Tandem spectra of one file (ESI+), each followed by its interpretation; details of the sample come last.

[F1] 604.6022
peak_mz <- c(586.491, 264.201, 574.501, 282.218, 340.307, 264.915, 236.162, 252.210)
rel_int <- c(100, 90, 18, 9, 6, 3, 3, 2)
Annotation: Ion formula C40H78NO2+; adduct and structure open. A better scan would help confirm this. Much of the strong signal is not assigned to this ion. Retention 1466 s.

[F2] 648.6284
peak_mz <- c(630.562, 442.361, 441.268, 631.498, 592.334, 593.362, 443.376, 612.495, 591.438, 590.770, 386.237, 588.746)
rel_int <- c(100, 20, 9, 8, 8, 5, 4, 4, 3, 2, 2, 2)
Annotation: Tentative composition C42H82NO3+. This ion alone may not settle the call. Much of the strong signal is not assigned to this ion. Retention 1467 s.

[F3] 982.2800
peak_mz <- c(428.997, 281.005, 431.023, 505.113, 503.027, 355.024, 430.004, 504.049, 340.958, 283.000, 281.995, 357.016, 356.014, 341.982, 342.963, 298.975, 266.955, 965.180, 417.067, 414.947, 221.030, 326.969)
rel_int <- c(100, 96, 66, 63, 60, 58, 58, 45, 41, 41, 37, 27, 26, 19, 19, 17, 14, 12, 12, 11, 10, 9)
label <- c(NA, NA, "C19H11O12+", "C27H21O10+", NA, NA, NA, NA, NA, NA, "C3H8NO14+", "C9H11NO14+•", NA, NA, "C4H7O18+", "C6H5NO13+•", NA, NA, "C16H17O13+", "C6H7O21+", "C7H9O8+", NA)
Annotation: Tentative composition C43H52NO25+. A better scan would help confirm this. (p = 0.73). Retention 1471 s.

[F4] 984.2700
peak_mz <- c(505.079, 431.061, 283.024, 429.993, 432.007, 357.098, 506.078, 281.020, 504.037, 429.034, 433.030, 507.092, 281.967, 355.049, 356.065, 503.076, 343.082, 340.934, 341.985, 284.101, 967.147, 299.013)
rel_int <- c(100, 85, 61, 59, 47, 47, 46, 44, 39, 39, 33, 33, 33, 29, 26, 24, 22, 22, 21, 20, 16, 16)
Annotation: Likely siloxane background ion. A better scan would help confirm this. (p = 0.83). Retention 1473 s.

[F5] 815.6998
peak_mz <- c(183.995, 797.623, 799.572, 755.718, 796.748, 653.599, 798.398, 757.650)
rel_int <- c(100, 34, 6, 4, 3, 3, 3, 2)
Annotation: Ion formula C47H96N2O6P+; adduct and structure open. A better scan would help confirm this. Retention 1479 s.

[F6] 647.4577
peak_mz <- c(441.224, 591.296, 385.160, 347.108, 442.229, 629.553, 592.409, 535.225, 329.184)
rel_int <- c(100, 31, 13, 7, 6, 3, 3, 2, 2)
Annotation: Tentative composition C42H64O3P+. A better scan would help confirm this. Retention 1480 s.

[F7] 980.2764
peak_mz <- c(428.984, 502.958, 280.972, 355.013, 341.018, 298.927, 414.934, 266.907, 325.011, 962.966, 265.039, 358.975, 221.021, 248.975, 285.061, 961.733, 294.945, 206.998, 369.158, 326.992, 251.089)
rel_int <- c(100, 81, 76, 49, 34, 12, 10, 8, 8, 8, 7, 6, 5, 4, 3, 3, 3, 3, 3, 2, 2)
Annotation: Likely siloxane background ion. A better scan would help confirm this. (p = 0.93). Retention 1481 s.

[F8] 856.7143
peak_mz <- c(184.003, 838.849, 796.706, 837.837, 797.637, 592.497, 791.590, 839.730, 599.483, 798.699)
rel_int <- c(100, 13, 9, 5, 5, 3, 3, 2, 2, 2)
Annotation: Ion formula C50H99NO7P+; adduct and structure open. A better scan would help confirm this. Retention 1484 s.

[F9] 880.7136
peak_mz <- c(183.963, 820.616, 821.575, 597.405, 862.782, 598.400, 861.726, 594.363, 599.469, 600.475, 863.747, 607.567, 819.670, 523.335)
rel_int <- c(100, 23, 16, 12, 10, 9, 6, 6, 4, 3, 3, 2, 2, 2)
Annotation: Tentative composition C52H99NO7P+. A better scan would help confirm this. Retention 1489 s.

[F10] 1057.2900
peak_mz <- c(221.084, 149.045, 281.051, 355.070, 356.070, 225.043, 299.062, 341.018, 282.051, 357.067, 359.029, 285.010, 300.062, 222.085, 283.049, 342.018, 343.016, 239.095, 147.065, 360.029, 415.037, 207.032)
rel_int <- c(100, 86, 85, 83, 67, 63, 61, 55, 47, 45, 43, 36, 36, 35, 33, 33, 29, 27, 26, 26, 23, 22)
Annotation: Small ions: 149.045 C5H9O5+, 147.065 C6H11O4+. Retention 1499 s.

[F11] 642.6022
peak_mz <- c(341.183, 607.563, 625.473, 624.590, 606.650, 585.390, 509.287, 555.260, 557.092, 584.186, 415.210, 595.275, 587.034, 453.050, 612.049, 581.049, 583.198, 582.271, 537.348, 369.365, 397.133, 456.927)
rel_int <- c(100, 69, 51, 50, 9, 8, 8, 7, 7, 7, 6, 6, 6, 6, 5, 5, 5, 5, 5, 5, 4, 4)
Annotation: Tentative composition C39H80NO5+. Retention 1504 s.

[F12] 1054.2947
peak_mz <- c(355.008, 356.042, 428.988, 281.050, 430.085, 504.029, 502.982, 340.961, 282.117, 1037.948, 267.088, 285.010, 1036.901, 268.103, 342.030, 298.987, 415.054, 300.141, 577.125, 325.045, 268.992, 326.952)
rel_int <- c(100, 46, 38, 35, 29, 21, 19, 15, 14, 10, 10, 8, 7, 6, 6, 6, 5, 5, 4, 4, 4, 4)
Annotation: Likely siloxane background ion. A better scan would help confirm this. (p = 0.93). Retention 1508 s.

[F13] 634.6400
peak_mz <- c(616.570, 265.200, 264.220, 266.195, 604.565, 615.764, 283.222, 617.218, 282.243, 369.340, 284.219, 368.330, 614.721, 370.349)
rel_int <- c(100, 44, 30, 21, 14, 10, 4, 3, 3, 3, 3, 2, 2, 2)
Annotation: Tentative composition C42H82NO2+. What was isolated is the M+2 isotope of that ion. Retention 1517 s.

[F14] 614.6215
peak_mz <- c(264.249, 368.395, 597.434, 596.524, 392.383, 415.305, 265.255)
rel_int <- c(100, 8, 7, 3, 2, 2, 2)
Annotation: Tentative composition C42H80NO+. This ion alone may not settle the call. Much of the strong signal is not assigned to this ion. Retention 1522 s.

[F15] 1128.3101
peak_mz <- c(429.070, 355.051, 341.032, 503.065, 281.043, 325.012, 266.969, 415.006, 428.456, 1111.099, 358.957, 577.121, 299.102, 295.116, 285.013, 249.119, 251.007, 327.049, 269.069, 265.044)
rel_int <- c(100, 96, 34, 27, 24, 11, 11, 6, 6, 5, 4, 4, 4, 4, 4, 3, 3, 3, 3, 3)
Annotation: Likely siloxane background ion. A better scan would help confirm this. (p = 0.93). Retention 1524 s.

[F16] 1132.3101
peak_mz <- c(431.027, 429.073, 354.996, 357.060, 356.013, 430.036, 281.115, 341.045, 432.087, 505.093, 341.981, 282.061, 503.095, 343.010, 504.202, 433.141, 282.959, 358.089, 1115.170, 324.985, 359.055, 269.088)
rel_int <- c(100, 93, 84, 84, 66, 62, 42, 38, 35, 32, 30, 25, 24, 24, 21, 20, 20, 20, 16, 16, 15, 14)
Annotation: Likely siloxane background ion. A better scan would help confirm this. (p = 0.93). Retention 1526 s.

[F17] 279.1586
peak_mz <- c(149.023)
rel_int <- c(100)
label <- c("C8H5O3+")
Annotation: Ion C16H23O4+, likely [M+H]+ of C16H22O4; structure open. (p = 0.77). Retention 1527 s.
Structure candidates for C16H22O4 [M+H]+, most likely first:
  Dibutyl phthalate, CCCCOC(=O)c1ccccc1C(=O)OCCCC 27%
  Diisobutyl phthalate, CC(C)COC(=O)c1ccccc1C(=O)OCC(C)C 6%
  Octyl hydrogen phthalate, CCCCCCCCOC(=O)c1ccccc1C(=O)O 5%
  none of these 62%

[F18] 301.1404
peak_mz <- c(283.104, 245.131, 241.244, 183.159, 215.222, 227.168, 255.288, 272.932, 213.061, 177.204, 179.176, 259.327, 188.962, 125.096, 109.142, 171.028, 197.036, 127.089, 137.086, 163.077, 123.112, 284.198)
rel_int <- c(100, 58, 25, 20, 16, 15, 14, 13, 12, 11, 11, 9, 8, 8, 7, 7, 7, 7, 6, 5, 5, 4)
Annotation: Tentative composition C16H22NaO4+. A better scan would help confirm this. Retention 1528 s.

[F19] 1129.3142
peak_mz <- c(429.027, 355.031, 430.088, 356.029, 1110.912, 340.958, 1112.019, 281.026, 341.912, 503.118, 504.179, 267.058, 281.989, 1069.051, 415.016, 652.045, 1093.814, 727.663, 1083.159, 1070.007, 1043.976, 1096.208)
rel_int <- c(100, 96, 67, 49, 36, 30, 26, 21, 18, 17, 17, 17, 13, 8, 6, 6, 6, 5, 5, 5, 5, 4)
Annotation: Likely siloxane background ion. A better scan would help confirm this. (p = 0.93). Retention 1534 s.

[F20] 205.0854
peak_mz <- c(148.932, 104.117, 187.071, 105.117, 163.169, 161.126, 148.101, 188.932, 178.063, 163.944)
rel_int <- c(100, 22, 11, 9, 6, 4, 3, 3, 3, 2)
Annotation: Tentative composition C12H13O3+. A better scan would help confirm this. Much of the strong signal is not assigned to this ion. Retention 1539 s.

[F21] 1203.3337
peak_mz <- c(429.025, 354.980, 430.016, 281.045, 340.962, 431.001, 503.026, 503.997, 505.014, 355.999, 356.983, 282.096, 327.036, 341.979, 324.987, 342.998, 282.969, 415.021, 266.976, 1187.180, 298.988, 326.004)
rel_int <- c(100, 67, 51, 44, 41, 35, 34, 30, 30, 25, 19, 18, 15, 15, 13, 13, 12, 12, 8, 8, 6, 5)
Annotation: Likely siloxane background ion. A better scan would help confirm this. (p = 0.93). Retention 1543 s.

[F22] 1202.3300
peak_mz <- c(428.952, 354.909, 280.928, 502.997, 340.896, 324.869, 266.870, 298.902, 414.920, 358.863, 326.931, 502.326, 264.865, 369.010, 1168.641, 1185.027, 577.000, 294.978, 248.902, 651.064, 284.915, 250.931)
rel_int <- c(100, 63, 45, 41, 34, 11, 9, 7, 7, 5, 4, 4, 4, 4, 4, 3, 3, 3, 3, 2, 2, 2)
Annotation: Likely siloxane background ion. A better scan would help confirm this. (p = 0.93). Retention 1543 s.

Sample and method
Organism or sample type: Homo sapiens
Acquired on: LTQ Velos ETD
Study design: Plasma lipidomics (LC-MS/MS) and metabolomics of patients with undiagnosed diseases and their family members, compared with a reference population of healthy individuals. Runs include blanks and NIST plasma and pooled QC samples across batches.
Method: LC-MS/MS lipidomics, positive mode
Material: blood plasma
Clinical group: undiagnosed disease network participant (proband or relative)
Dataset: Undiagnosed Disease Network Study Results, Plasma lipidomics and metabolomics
